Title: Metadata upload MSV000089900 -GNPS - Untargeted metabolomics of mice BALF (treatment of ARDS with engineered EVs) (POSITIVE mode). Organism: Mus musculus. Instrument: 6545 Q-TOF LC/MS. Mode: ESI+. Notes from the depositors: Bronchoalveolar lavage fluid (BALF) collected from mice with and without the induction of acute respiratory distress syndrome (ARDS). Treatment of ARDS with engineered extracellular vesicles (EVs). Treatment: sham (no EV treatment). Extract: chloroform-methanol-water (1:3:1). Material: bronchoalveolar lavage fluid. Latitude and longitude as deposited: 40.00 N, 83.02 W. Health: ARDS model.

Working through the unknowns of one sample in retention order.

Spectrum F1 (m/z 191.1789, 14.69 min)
55.054 341 C4H7+
57.068 48
67.054 313 C5H7+
69.069 442
77.035 181
79.054 371 C6H7+
83.086 358 C6H11+
83.106 33
91.053 446 C7H7+
93.070 418 C7H9+ loss of C7H14
95.086 236
97.101 33
105.068 92
107.086 999 C8H11+ loss of C6H12
111.992 67
119.086 563
120.092 361 C9H12+•
121.099 574
123.114 83
133.098 152
135.117 679 C10H15+ loss of C4H8
136.117 64
142.956 32
149.134 60
173.040 39
191.176 174
Best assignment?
The ion is C14H23+. A better scan would help confirm this.

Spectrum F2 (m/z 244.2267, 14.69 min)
55.053 80 C4H7+
57.070 302 C4H9+
59.049 100 C3H7O+
67.054 167 C5H7+
69.069 188 C5H9+
79.054 46 C6H7+
81.069 125 C6H9+
83.085 263 C6H11+
85.062 30
93.069 381 C7H9+
95.086 796 C7H11+
96.088 56
97.066 205
97.102 33
99.079 83
105.070 43 C8H9+
107.085 437 C8H11+
109.101 617 C8H13+
111.081 116 C7H11O+
121.101 152 C9H13+
125.096 270 C8H13O+
131.082 51
133.102 137 C10H13+
135.116 999
139.110 54
149.130 91
151.148 32
153.126 406
164.986 41
183.173 47 C12H23O+ loss of C2H7NO
183.961 49
185.921 42
194.932 35
209.188 118 C14H25O+ loss of H2O + NH3
227.199 140 C14H27O2+ loss of NH3
Annotation?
C14H30NO2+; most likely C14H26O2 as [M+NH4]+. No structure assigned.

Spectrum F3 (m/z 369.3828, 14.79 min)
57.068 48
71.085 37 C5H11+
85.028 25
130.158 300 C8H20N+
131.161 25
214.251 183 C14H32N+
215.252 24
300.880 25
369.383 999 precursor
What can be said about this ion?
[M+H]+ of C23H48N2O; a weak lead is 1-octyl-3-tetradecylurea, CCCCCCCCCCCCCCNC(=O)NCCCCCCCC or something close to it. Likely class: Organic carbonic acids and derivatives.
Chance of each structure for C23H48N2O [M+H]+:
  1-octyl-3-tetradecylurea, CCCCCCCCCCCCCCNC(=O)NCCCCCCCC 0.49
  something else 0.51

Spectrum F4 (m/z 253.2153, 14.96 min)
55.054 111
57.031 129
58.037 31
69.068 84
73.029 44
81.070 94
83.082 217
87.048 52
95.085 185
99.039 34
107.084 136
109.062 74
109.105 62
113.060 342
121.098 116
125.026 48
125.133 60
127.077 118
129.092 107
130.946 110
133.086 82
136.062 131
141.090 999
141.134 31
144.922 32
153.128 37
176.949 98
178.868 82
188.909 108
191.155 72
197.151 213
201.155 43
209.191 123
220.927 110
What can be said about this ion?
Best ion formula, uncertain: C16H29O2+.

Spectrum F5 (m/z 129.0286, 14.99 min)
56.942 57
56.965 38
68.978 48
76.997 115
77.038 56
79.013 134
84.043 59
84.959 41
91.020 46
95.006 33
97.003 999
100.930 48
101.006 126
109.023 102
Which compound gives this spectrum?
Likely inorganic or metal-containing ion. A better scan would help confirm this.

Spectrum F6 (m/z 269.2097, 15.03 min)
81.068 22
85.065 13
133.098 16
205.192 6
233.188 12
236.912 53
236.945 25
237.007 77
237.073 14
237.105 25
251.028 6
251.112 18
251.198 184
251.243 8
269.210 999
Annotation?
The ion is C16H29O3+. A better scan would help confirm this.

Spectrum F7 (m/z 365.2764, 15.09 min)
58.073 59
109.100 157 C8H13+
121.060 48 C3H9N2O3+
123.040 53 C5H8NaO2+
126.053 686 C4H9NNaO2+
139.112 42 C9H15O+
149.134 26
181.999 38
199.967 36
212.203 66
215.102 52
240.232 155 C15H30NO+
262.214 823 C15H29NNaO+
262.937 49
263.213 53
300.137 50
306.126 75
307.271 587
308.274 78
315.124 51
321.165 66
333.196 29
365.278 999 precursor
What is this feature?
Likely Lauramidopropyl betaine, CCCCCCCCCCCC(=O)NCCC[N+](C)(C)CC(=O)[O-] or a close isomer (C19H38N2O3, [M+Na]+).
Chance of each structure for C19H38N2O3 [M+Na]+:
  Lauramidopropyl betaine, CCCCCCCCCCCC(=O)NCCC[N+](C)(C)CC(=O)[O-] 0.89
  something else 0.11

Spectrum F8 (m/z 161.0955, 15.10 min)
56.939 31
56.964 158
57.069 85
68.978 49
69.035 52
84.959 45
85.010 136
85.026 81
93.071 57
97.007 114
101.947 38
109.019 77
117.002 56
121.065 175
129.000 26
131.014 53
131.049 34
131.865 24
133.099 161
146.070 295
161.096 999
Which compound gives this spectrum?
The ion is C11H13O+. A better scan would help confirm this.

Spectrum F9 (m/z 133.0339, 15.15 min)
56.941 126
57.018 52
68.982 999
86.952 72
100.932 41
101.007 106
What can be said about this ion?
Reads as magnesium adduct ion (MgC3H9O4+).

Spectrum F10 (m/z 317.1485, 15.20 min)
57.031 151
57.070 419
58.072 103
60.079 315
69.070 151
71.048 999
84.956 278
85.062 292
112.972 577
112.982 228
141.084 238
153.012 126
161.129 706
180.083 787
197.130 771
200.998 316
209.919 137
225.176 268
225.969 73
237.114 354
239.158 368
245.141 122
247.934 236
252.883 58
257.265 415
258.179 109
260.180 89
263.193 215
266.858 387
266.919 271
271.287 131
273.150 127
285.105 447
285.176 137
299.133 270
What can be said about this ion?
No annotation.

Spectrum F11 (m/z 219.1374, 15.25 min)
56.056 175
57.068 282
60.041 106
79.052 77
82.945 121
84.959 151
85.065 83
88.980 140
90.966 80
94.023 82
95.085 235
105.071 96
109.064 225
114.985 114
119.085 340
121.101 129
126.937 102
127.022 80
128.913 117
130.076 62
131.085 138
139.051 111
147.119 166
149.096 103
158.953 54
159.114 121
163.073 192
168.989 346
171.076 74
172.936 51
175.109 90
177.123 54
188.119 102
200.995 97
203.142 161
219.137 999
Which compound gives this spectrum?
Best ion formula, uncertain: C14H19O2+.

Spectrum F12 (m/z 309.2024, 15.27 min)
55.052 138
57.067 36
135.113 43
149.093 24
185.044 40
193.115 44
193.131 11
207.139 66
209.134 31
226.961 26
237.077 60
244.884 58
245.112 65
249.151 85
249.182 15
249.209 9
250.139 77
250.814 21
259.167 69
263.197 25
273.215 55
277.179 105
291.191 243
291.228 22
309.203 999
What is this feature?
Best ion formula, uncertain: C16H30NaO4+.

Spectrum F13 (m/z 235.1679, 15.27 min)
57.070 223 C4H9+
69.068 22
81.057 37
105.068 85 C8H9+
109.024 22
121.102 20 C9H13+
122.975 29
123.044 36 C7H7O2+
133.066 12
135.045 9
161.092 13
170.940 17
179.108 195
189.942 41
216.193 9
219.131 11
235.169 999 precursor
Identity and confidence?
C15H23O2+; most likely C15H22O2 as [M+H]+. No structure assigned. A better scan would help confirm this.
Chance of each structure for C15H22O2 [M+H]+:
  Petasol, C=C(C)C1CC2(C)C(=CC1=O)CCC(O)C2C 0.32
  3,5-Ditert-butyl-4-hydroxybenzaldehyde, CC(C)(C)c1cc(C=O)cc(C(C)(C)C)c1O 0.06
  something else 0.62

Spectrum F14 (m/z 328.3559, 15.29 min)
57.070 96 C4H9+
71.084 35
88.074 47
89.063 55
125.093 48
127.033 37
129.037 29
137.058 25
137.134 61
139.038 26
147.102 57
191.184 46
199.039 29
212.234 76
218.869 26
230.247 774 C14H32NO+ loss of C7H14
268.009 35
275.199 64
275.233 24
311.290 36
328.356 999 precursor
Which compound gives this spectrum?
Best ion formula, uncertain: C21H46NO+.
Chance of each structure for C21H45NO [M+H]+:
  N,N-di(heptan-2-yl)heptan-2-amine oxide, CCCCCC(C)[N+]([O-])(C(C)CCCCC)C(C)CCCCC 0.19
  N,N-diheptylheptan-1-amine oxide, CCCCCCC[N+]([O-])(CCCCCCC)CCCCCCC 0.04
  something else 0.77

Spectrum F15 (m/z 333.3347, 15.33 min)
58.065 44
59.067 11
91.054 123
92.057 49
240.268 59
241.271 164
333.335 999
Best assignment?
C23H42N+; most likely C23H42N as [M]+. No structure assigned. The selected precursor is its M+1 isotope peak.
